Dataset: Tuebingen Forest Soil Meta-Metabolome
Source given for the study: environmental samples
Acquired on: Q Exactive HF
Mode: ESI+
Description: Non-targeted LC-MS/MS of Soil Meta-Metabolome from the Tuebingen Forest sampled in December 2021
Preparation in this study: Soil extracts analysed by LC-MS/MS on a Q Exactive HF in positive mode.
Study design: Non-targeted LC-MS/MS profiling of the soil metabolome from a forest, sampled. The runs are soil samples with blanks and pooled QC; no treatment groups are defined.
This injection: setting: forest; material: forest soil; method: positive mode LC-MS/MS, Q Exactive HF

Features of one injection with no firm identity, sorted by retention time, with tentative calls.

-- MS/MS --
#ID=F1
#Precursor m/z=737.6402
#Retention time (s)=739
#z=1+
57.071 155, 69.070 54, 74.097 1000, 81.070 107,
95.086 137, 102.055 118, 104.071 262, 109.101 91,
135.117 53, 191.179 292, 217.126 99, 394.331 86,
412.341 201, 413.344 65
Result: Candidate ion formulas, none certain: C44H85N2O6+ 0.74. Under C44H85N2O6+: fragments: 394.331 C24H44NO3+, 191.179 C14H23+, 109.101 C8H13+, 104.071 C4H10NO2+, 102.055 C4H8NO2+, 95.086 C7H11+, 81.070 C6H9+, 74.097 C4H12N+, 69.070 C5H9+, 57.071 C4H9+.

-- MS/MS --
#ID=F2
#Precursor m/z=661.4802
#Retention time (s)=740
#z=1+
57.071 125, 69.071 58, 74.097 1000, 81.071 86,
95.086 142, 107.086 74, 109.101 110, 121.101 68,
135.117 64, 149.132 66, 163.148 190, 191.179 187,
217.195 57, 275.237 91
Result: By mass alone: 163.148 C12H19+, 149.132 C11H17+, 109.101 C8H13+, 107.086 C8H11+, 95.086 C7H11+.

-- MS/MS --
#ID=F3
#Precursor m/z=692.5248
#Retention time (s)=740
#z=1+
57.071 62 C4H9+, 74.097 562, 95.086 53 C7H11+, 191.179 1000 C14H23+,
192.183 154, 289.252 360 C20H33O+, 290.256 87, 343.164 68
Result: Tentative composition C44H70NO5+. Estimated probability 0.67.

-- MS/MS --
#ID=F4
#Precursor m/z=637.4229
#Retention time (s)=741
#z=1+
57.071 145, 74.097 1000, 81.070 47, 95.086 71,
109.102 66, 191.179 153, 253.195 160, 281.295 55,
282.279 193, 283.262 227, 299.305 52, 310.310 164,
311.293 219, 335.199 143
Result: By mass alone: 109.102 C8H13+, 95.086 C7H11+, 74.097 C4H12N+.

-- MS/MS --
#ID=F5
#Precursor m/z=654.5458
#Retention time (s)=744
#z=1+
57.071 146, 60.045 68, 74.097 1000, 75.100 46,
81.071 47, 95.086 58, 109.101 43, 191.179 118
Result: Candidate ion formulas, none certain: C42H72NO4+ 0.71. Under C42H72NO4+: main product ions: 191.179 C14H23+, 109.101 C8H13+, 95.086 C7H11+, 81.071 C6H9+, 57.071 C4H9+.

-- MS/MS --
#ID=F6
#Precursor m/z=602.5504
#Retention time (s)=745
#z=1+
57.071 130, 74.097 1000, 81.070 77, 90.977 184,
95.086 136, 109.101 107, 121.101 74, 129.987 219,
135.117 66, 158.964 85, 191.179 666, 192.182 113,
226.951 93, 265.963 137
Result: Candidate ion formulas, none certain: C39H72NO3+ 0.72. Under C39H72NO3+: peaks explained: 191.179 C14H23+, 109.101 C8H13+, 95.086 C7H11+, 81.070 C6H9+, 74.097 C4H12N+, 57.071 C4H9+.

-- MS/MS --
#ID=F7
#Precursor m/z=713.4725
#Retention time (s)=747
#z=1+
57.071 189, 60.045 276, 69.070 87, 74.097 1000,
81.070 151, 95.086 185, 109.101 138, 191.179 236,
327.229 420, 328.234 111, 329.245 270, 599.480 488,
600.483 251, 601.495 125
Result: By mass alone: 109.101 C8H13+, 95.086 C7H11+, 81.070 C6H9+, 74.097 C4H12N+, 69.070 C5H9+.

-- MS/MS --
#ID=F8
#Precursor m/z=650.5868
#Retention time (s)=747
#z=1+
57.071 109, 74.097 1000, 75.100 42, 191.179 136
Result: Candidate ion formulas, none certain: C44H76NO2+ 0.87. Under C44H76NO2+: fragments: 191.179 C14H23+, 57.071 C4H9+.

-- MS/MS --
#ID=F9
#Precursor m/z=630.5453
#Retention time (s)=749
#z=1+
57.071 110 C4H9+, 74.097 1000, 95.086 47 C7H11+, 109.101 40 C8H13+,
191.179 216 C14H23+, 217.142 55
Result: Tentative composition C40H72NO4+. Estimated probability 0.69.

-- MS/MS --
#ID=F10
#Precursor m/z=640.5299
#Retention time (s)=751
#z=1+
57.071 139 C4H9+, 74.097 1000, 75.100 57, 81.070 44 C6H9+,
95.086 44 C7H11+, 109.101 57 C8H13+, 191.179 104 C14H23+, 253.195 67 C19H25+,
299.200 87 C20H27O2+
Result: Tentative composition C41H70NO4+. Estimated probability 0.65.

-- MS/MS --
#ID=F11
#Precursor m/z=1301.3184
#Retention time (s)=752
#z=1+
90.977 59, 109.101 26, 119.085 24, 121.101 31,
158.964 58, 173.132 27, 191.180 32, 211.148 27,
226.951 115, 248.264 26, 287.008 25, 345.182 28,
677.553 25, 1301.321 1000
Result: By mass alone: 119.085 C9H11+, 109.101 C8H13+.

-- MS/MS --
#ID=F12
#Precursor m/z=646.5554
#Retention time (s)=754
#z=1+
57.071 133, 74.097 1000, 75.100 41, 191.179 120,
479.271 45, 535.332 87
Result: Candidate ion formulas, none certain: C44H72NO2+ 0.69. Under C44H72NO2+: fragments: 191.179 C14H23+, 57.071 C4H9+.

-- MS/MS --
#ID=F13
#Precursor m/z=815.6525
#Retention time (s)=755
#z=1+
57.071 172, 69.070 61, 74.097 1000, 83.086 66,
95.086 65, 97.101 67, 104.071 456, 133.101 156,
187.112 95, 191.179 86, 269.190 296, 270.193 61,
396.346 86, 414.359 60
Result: By mass alone: 104.071 C4H10NO2+, 97.101 C7H13+, 95.086 C7H11+, 83.086 C6H11+, 74.097 C4H12N+, 69.070 C5H9+.

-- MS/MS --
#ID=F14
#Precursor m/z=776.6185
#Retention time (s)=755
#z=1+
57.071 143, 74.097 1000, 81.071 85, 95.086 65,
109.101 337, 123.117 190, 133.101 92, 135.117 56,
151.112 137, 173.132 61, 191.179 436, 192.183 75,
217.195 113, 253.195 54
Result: By mass alone: 151.112 C10H15O+, 109.101 C8H13+, 95.086 C7H11+, 74.097 C4H12N+.

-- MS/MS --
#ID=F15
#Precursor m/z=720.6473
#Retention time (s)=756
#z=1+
57.071 142 C4H9+, 74.097 1000 C4H12N+, 75.100 45, 191.179 79 C14H23+,
423.208 47, 479.271 109, 480.273 43, 535.333 269,
536.337 125, 591.395 97, 592.399 52, 720.649 569 precursor
Result: Probably Cer 43:0;O4, C43H87NO5, as [M+Na]+. This ion alone may not settle the call. Estimated probability 0.80.

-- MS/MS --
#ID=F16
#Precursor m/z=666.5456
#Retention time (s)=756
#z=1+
57.071 127 C4H9+, 60.045 43, 74.097 1000, 75.100 44,
90.977 54, 95.086 49 C7H11+, 158.964 42, 191.179 101 C14H23+,
311.294 247 C20H39O2+, 312.298 53
Result: Tentative composition C43H72NO4+. Estimated probability 0.59.

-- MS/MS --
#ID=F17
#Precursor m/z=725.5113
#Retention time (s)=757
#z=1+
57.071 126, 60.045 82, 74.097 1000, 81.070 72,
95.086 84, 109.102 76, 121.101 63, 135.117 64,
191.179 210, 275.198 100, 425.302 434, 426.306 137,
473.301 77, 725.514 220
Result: By mass alone: 109.102 C8H13+, 95.086 C7H11+, 74.097 C4H12N+.

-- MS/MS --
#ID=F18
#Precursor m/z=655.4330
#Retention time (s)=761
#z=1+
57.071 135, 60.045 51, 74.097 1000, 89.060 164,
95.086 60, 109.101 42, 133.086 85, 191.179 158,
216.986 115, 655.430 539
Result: By mass alone: 95.086 C7H11+, 89.060 C4H9O2+, 60.045 C2H6NO+.

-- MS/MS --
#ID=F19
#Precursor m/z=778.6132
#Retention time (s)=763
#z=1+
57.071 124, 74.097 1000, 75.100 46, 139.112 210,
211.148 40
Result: By mass alone: 139.112 C9H15O+, 74.097 C4H12N+.

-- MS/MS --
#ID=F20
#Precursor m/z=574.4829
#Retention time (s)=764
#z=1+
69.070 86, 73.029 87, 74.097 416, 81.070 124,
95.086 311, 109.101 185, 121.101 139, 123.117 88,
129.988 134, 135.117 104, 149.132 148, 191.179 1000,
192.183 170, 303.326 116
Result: Candidate ion formulas, none certain: C36H64NO4+ 0.83. Under C36H64NO4+: assigned ions: 191.179 C14H23+, 149.132 C11H17+, 109.101 C8H13+, 95.086 C7H11+, 81.070 C6H9+, 73.029 C3H5O2+, 69.070 C5H9+.

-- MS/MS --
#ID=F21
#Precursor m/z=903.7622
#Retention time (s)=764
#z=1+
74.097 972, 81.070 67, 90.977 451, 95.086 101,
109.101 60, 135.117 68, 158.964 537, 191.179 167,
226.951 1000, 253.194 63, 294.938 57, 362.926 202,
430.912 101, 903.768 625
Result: By mass alone: 109.101 C8H13+, 95.086 C7H11+, 81.070 C6H9+, 74.097 C4H12N+.

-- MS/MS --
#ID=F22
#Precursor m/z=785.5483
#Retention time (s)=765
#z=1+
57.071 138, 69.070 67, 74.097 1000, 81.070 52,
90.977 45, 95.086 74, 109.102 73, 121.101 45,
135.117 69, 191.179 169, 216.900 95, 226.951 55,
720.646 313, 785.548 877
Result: By mass alone: 109.102 C8H13+, 95.086 C7H11+, 81.070 C6H9+, 74.097 C4H12N+.

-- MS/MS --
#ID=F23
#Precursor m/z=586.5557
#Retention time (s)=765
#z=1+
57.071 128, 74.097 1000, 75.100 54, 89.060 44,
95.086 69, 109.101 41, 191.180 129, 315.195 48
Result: Candidate ion formulas, none certain: C39H72NO2+ 0.77. Under C39H72NO2+: fragment formulas: 191.180 C14H23+, 109.101 C8H13+, 95.086 C7H11+, 74.097 C4H12N+, 57.071 C4H9+.

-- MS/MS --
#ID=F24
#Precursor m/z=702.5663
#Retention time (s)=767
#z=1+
57.071 127 C4H9+, 74.097 1000, 90.977 59, 95.086 40 C7H11+,
158.964 52, 191.180 96 C14H23+, 216.970 52, 226.951 42
Result: Tentative composition C43H76NO6+. Estimated probability 0.65.

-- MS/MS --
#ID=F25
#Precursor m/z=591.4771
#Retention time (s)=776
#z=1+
74.097 173, 81.070 71 C6H9+, 89.060 45, 95.086 163 C7H11+,
107.086 65 C8H11+, 109.102 142 C8H13+, 121.101 98, 123.117 43,
135.117 151, 147.117 45, 149.133 82 C11H17+, 191.179 1000 C14H23+,
192.183 149, 217.194 45 C16H25+
Result: Ion C40H63O3+, likely [M+H]+ of C40H62O3; structure open. Estimated probability 0.76.
Possible structures for C40H62O3 [M+H]+ (probability): C=C1CCC2C(C)(C)CCCC2(C)C1CC=C(C=O)CC1OC(CC2C(=C)CCC3C(C)(C)CCCC23C)C2COCC12 (in silico): 0.08; C=C1CCC2C(C)(C)CCCC2(C)C1CCC1=CCC(C(=O)CCC2C(=C)CCC3C(C)(C(=O)OC)CCCC23C)CC1: 0.05; something else: 0.87

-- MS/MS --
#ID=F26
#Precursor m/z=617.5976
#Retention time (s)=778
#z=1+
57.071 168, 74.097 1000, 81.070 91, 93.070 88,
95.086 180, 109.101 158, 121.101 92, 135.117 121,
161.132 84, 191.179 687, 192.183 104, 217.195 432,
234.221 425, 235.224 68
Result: Candidate ion formulas, none certain: C40H77N2O2+ 0.50. Top candidate: [M+H]+ of C40H76N2O2. Under C40H77N2O2+: fragments: 234.221 C16H28N+, 217.195 C16H25+, 191.179 C14H23+, 161.132 C12H17+, 109.101 C8H13+, 95.086 C7H11+, 93.070 C7H9+, 81.070 C6H9+, 74.097 C4H12N+, 57.071 C4H9+.

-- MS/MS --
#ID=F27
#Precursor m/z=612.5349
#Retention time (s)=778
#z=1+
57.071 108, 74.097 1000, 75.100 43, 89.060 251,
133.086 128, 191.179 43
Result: By mass alone: 89.060 C4H9O2+, 74.097 C4H12N+.

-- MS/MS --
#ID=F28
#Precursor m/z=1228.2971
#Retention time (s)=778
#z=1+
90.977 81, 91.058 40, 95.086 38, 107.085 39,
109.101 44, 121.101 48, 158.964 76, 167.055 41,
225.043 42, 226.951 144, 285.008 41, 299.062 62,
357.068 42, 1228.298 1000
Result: By mass alone: 109.101 C8H13+, 95.086 C7H11+.

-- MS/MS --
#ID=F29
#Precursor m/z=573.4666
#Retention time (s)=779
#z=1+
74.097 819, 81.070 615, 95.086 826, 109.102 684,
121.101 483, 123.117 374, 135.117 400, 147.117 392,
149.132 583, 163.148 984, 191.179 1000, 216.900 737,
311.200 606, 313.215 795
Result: By mass alone: 163.148 C12H19+, 149.132 C11H17+, 109.102 C8H13+, 95.086 C7H11+, 81.070 C6H9+, 74.097 C4H12N+.
